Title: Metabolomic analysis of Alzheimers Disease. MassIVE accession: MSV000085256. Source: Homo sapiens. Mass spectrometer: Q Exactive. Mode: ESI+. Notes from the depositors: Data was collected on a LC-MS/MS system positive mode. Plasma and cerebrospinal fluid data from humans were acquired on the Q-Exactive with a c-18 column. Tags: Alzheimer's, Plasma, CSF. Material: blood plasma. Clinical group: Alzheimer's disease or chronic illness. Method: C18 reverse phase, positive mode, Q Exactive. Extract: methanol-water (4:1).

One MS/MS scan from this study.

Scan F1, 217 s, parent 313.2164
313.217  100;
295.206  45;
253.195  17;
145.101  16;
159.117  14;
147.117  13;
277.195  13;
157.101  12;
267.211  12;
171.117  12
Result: [M+H-2H2O]+ of C21H32O4; best candidate, uncertain: 17alpha,21-Dihydroxypregnenolone, CC12CCC(O)CC1=CCC1C2CCC2(C)C1CCC2(O)C(=O)CO.
Structure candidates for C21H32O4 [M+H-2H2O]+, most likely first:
17alpha,21-Dihydroxypregnenolone, CC12CCC(O)CC1=CCC1C2CCC2(C)C1CCC2(O)C(=O)CO: 0.53
CC12CC=CCC1CCC1C2C(O)CC2(C)C1CCC2(O)C(=O)CO: 0.19
CC12CCC(O)CC1CCC1C2CCC2(C)C1CC1OC12C(=O)CO: 0.08
something else: 0.20
Fragment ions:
145.101: C11H13+
147.117: C11H15+
157.101: C12H13+
159.117: C12H15+
171.117: C13H15+
295.206: C21H27O+ (H2O lost)
313.217: C21H29O2+ precursor
